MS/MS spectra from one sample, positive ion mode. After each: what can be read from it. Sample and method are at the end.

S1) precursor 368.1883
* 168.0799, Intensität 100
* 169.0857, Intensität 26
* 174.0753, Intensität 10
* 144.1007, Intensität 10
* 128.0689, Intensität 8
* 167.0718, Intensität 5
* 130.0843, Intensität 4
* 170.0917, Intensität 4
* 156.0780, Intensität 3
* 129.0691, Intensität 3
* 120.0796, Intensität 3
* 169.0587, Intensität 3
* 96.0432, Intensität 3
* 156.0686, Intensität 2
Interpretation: Ion C19H30NO4S+, likely [M+H]+ of C19H29NO4S; structure open. A better scan would help confirm this. (p = 0.80). Eluted at 275 s.

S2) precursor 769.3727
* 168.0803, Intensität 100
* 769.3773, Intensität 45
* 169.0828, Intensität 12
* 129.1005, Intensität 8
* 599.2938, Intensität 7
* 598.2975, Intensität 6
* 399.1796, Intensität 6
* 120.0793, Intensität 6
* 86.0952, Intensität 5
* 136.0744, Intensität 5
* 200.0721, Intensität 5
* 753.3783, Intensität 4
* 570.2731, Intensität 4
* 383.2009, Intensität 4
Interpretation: Small ions: 168.0803 C12H10N+, 86.0952 C5H12N+. Formula: undetermined. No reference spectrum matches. Eluted at 260 s.

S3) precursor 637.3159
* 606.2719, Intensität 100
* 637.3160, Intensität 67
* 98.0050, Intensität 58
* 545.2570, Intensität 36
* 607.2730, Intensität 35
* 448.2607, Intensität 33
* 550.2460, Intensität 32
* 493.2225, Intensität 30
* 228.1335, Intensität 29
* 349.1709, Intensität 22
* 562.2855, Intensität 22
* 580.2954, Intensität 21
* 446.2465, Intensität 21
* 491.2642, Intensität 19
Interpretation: Mass differences fit CH5N to 606.2719. Likely CNC(=O)NC(CCN1CCOCC1)C(=O)NC(CCC(Cc1ccccc1)NC(=O)OCc1cncs1)Cc1ccccc1 (C33H44N6O5S, [M+H]+). Class: Carboxylic acids and derivatives. (p = 0.78). Eluted at 263 s.
Structure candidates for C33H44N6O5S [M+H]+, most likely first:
  CNC(=O)NC(CCN1CCOCC1)C(=O)NC(CCC(Cc1ccccc1)NC(=O)OCc1cncs1)Cc1ccccc1 (0.78)
  none of these (0.22)

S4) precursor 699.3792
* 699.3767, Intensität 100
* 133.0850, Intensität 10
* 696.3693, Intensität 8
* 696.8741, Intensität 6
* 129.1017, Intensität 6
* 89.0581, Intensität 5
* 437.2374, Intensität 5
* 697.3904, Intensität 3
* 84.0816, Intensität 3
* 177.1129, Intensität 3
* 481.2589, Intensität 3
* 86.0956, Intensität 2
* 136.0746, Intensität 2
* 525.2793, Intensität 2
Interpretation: Small ions: 136.0746 C8H10NO+, 133.0850 C6H13O3+, 129.1017 C6H13N2O+, 86.0956 C5H12N+. Often a marker: 136.0746 (tyrosine immonium), 133.0850 (polyethylene glycol unit), 86.0956 (leucine or isoleucine immonium); isomers are possible. Formula: undetermined. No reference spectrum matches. Eluted at 238 s.

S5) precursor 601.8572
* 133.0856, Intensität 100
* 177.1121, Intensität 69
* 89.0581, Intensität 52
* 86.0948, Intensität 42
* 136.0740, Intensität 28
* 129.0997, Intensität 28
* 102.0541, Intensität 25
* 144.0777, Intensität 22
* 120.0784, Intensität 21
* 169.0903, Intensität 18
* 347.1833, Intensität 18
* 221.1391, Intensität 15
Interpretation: Small ions: 133.0856 C6H13O3+, 102.0541 C4H8NO2+. Often a marker: 133.0856 (polyethylene glycol unit); isomers are possible. Formula: undetermined. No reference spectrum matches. Eluted at 245 s.

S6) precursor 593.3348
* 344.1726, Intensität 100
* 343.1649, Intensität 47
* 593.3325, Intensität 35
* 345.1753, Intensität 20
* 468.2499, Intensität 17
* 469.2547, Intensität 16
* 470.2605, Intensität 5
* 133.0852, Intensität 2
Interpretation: Ion C33H45N4O6+, likely [M+H]+ of C33H44N4O6; structure open. Class: Tetrapyrroles and derivatives. (p = 0.73). Eluted at 245 s.
Structure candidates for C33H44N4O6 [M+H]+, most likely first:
  CCC1=C(C)C(Cc2[nH]c(C=C3N=C(CC4NC(=O)C(C)C4CC)C(C)=C3CCC(=O)O)c(CCC(=O)O)c2C)NC1=O (in silico) (0.16)
  none of these (0.84)

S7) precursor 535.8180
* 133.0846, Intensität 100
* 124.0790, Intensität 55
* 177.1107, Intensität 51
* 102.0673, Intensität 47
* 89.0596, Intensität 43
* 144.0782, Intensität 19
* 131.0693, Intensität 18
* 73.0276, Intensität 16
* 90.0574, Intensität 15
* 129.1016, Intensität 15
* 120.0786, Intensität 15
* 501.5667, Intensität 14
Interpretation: Small ions: 131.0693 C6H11O3+, 129.1016 C6H13N2O+, 89.0596 C4H9O2+, 73.0276 C3H5O2+. Often a marker: 89.0596 (polyethylene glycol unit); isomers are possible. Formula: undetermined. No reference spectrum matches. Eluted at 239 s.

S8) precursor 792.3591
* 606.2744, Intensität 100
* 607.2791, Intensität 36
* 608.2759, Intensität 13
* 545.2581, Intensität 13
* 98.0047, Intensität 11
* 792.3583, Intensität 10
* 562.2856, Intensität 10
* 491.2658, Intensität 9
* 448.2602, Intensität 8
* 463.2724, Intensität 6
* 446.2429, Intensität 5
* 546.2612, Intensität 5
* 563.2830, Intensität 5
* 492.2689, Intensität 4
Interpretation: Tentatively CN(Cc1csc(C(C)(C)O)n1)C(=O)NC(CCN1CCOCC1)C(=O)NC(CCC(Cc1ccccc1)NC(=O)OCc1cncs1)Cc1ccccc1 (C40H53N7O6S2, [M+H]+). Class: Carboxylic acids and derivatives. (p = 0.60). Eluted at 282 s.
Structure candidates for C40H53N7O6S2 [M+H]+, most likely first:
  CN(Cc1csc(C(C)(C)O)n1)C(=O)NC(CCN1CCOCC1)C(=O)NC(CCC(Cc1ccccc1)NC(=O)OCc1cncs1)Cc1ccccc1 (0.60)
  CC(CO)c1nc(CN(C)C(=O)NC(CCN2CCOCC2)C(=O)NC(CCC(Cc2ccccc2)NC(=O)OCc2cncs2)Cc2ccccc2)cs1 (in silico) (0.04)
  none of these (0.36)

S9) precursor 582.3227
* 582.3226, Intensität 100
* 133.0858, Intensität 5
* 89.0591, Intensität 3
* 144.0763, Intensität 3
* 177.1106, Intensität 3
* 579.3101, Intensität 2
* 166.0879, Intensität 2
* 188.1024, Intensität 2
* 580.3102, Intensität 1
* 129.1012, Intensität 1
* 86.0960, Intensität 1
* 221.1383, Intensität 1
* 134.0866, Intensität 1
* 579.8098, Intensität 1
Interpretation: Small ions: 133.0858 C6H13O3+, 129.1012 C6H13N2O+, 89.0591 C4H9O2+, 86.0960 C5H12N+. Often a marker: 133.0858 (polyethylene glycol unit), 89.0591 (polyethylene glycol unit), 86.0960 (leucine or isoleucine immonium); isomers are possible. Formula: undetermined. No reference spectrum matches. Eluted at 241 s.

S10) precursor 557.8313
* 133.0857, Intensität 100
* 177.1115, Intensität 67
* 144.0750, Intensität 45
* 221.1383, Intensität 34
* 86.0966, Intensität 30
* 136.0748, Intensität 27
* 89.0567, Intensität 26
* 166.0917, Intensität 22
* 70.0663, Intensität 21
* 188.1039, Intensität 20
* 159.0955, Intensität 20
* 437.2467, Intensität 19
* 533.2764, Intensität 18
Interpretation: Small ions: 136.0748 C8H10NO+, 133.0857 C6H13O3+. Often a marker: 136.0748 (tyrosine immonium), 133.0857 (polyethylene glycol unit); isomers are possible. Formula: undetermined. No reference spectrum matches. Eluted at 240 s.

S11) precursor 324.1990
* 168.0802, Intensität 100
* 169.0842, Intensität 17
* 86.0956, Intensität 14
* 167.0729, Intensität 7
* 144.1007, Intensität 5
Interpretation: Small ions: 144.1007 C7H14NO2+, 86.0956 C5H12N+. Candidate ion formulas, none certain: C18H30NO2S+ 0.43. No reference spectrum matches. Eluted at 246 s.

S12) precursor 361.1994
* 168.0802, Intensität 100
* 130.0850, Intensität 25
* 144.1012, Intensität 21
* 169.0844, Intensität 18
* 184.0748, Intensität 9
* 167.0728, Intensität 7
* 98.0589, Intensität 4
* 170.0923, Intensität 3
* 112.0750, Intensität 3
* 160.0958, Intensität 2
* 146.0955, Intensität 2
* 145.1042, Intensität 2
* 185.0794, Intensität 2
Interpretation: Small ions: 168.0802 C12H10N+, 144.1012 C7H14NO2+. Formula: undetermined. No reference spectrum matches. Eluted at 276 s.

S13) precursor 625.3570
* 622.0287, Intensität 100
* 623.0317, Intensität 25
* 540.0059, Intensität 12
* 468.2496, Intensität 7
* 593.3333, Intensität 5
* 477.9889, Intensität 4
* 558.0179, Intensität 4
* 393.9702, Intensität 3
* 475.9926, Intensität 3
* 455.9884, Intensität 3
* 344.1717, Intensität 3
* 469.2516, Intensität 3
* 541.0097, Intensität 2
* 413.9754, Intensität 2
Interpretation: The ion is C34H49N4O7+. A better scan would help confirm this. Much of the strong signal is not assigned to this ion. Eluted at 251 s.

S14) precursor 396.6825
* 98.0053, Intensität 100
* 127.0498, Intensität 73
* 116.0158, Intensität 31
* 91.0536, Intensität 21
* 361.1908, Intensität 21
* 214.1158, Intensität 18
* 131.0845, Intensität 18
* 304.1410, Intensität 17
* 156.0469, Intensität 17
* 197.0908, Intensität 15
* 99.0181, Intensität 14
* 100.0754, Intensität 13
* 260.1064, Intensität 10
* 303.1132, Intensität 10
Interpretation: Small ions: 131.0845 C10H11+, 127.0498 C5H7N2O2+, 100.0754 C5H10NO+, 99.0181 C3H3N2O2+, 91.0536 C7H7+. Often a marker: 91.0536 (benzyl or tropylium); isomers are possible. Formula: undetermined. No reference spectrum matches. Eluted at 282 s.

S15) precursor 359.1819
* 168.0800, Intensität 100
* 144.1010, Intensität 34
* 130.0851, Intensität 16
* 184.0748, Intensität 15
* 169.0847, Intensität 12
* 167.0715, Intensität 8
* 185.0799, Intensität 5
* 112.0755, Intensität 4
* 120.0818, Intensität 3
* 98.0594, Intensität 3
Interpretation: Small ions: 144.1010 C7H14NO2+. Formula: undetermined. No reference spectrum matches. Eluted at 275 s.

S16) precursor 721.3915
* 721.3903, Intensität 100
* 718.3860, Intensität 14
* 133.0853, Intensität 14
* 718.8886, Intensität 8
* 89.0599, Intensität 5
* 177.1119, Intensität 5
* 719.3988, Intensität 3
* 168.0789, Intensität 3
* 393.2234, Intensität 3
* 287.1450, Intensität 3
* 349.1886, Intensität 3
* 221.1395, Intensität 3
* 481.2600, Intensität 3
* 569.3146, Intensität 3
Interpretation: Tentative composition C43H53N4O6+. A better scan would help confirm this. (p = 0.71). Eluted at 240 s.

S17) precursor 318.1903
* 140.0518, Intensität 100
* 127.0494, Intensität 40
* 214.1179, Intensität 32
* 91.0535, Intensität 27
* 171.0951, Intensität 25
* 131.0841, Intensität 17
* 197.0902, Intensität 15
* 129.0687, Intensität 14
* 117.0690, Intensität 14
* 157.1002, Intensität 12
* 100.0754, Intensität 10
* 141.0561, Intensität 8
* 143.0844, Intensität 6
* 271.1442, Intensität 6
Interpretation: Small ions: 127.0494 C5H7N2O2+, 117.0690 C9H9+, 100.0754 C5H10NO+, 91.0535 C7H7+. Often a marker: 91.0535 (benzyl or tropylium); isomers are possible. Formula: undetermined. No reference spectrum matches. Eluted at 248 s.

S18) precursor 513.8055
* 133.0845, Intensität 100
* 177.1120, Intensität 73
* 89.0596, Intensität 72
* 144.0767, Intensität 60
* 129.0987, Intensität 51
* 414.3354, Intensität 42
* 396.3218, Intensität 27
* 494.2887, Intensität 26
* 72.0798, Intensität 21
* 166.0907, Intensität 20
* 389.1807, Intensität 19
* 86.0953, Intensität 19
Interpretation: Small ions: 89.0596 C4H9O2+, 86.0953 C5H12N+, 72.0798 C4H10N+. Often a marker: 89.0596 (polyethylene glycol unit), 86.0953 (leucine or isoleucine immonium); isomers are possible. Formula: undetermined. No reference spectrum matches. Eluted at 236 s.

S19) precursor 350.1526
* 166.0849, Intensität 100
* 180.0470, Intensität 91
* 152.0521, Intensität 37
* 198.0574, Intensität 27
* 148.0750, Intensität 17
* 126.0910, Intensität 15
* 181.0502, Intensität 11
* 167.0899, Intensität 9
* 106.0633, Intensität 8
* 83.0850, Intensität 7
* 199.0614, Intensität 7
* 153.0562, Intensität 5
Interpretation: Small ions: 126.0910 C7H12NO+, 83.0850 C6H11+. Candidate ion formulas, none certain: C17H24N3O3S+ 0.84. The first would be C17H23N3O3S as [M+H]+. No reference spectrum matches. Eluted at 259 s.

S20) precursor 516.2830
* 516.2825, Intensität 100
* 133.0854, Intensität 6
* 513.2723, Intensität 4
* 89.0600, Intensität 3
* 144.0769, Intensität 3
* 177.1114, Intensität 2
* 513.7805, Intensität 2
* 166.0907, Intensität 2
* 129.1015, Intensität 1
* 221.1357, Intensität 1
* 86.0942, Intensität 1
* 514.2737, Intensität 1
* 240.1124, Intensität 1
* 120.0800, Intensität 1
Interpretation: Small ions: 133.0854 C6H13O3+, 129.1015 C6H13N2O+, 120.0800 C8H10N+. Often a marker: 133.0854 (polyethylene glycol unit), 120.0800 (phenylalanine immonium); isomers are possible. Formula: undetermined. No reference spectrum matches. Eluted at 235 s.

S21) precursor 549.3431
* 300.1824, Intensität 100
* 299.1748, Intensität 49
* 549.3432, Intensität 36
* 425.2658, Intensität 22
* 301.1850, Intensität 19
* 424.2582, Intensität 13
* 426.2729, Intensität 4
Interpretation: Ion C32H45N4O4+, likely [M+H]+ of C32H44N4O4; structure open. Class: Tetrapyrroles and derivatives. A better scan would help confirm this. (p = 0.89). Eluted at 271 s.

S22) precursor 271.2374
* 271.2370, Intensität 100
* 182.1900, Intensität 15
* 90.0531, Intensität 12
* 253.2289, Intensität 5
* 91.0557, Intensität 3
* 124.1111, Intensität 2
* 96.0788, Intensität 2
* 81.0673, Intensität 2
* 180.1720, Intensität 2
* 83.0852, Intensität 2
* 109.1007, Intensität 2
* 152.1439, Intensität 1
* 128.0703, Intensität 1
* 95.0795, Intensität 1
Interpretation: Tentative composition C15H31N2O2+. A better scan would help confirm this. Eluted at 294 s.

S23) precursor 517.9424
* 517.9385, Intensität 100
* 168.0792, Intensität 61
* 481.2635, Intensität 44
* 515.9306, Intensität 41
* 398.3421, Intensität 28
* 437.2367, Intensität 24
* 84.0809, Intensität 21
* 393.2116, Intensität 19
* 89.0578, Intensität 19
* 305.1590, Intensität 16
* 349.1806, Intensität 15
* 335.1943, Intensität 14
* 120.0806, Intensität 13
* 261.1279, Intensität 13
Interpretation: Small ions: 120.0806 C8H10N+, 84.0809 C5H10N+. Often a marker: 120.0806 (phenylalanine immonium), 84.0809 (lysine or pipecolate immonium); isomers are possible. Formula: undetermined. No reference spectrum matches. Eluted at 243 s.

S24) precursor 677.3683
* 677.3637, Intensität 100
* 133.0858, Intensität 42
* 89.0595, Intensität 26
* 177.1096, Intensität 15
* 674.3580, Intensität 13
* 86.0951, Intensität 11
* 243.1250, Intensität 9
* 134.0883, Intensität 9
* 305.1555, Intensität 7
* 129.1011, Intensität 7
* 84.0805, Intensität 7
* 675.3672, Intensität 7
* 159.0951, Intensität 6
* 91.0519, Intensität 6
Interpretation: Small ions: 89.0595 C4H9O2+, 84.0805 C5H10N+. Often a marker: 89.0595 (polyethylene glycol unit), 84.0805 (lysine or pipecolate immonium); isomers are possible. Formula: undetermined. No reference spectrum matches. Eluted at 237 s.

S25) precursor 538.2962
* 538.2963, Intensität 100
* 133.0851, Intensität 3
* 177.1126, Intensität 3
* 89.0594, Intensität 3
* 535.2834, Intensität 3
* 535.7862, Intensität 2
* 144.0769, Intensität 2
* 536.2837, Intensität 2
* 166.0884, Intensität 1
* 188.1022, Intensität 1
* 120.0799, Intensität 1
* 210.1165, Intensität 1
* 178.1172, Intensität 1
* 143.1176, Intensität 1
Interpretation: Small ions: 143.1176 C7H15N2O+, 133.0851 C6H13O3+, 120.0799 C8H10N+, 89.0594 C4H9O2+. Often a marker: 133.0851 (polyethylene glycol unit), 120.0799 (phenylalanine immonium), 89.0594 (polyethylene glycol unit); isomers are possible. Formula: undetermined. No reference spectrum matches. Eluted at 237 s.

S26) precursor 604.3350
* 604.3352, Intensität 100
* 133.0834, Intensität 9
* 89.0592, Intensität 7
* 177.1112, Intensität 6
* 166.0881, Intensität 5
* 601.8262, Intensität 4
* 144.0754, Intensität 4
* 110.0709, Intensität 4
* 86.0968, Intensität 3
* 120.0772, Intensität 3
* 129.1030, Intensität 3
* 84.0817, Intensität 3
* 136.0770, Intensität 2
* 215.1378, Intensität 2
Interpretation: Small ions: 144.0754 C5H10N3O2+, 89.0592 C4H9O2+. Often a marker: 89.0592 (polyethylene glycol unit); isomers are possible. Formula: undetermined. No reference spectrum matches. Eluted at 245 s.

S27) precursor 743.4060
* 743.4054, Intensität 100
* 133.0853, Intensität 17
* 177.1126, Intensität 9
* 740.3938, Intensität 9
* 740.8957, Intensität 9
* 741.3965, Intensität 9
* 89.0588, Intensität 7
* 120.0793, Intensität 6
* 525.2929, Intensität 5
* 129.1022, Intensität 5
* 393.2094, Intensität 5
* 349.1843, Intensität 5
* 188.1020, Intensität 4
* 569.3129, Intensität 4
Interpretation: Small ions: 133.0853 C6H13O3+, 89.0588 C4H9O2+. Often a marker: 133.0853 (polyethylene glycol unit), 89.0588 (polyethylene glycol unit); isomers are possible. Formula: undetermined. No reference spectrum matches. Eluted at 242 s.

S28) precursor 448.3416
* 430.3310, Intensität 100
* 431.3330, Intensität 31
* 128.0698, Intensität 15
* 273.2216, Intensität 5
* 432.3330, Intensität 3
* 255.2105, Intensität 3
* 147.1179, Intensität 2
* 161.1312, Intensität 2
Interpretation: The ion is C27H46NO4+. A better scan would help confirm this. Eluted at 253 s.

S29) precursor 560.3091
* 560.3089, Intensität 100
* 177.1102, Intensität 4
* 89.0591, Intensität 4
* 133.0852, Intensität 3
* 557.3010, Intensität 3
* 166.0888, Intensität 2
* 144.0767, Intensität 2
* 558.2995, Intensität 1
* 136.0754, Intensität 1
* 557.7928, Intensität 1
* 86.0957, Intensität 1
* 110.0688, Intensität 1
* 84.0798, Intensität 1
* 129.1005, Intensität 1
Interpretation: Small ions: 136.0754 C8H10NO+, 133.0852 C6H13O3+, 89.0591 C4H9O2+, 86.0957 C5H12N+, 84.0798 C5H10N+. Often a marker: 136.0754 (tyrosine immonium), 133.0852 (polyethylene glycol unit), 89.0591 (polyethylene glycol unit); isomers are possible. Formula: undetermined. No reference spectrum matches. Eluted at 240 s.

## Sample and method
Organism or sample type: Homo sapiens
Acquired on: maXis
Preparation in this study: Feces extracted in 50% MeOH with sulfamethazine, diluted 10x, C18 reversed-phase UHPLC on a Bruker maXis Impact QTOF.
Material: feces
Clinical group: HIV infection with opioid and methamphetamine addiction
Treatment: with buffer
Extract: 50% methanol
Method: C18 RP-UHPLC, Bruker maXis Impact
Title: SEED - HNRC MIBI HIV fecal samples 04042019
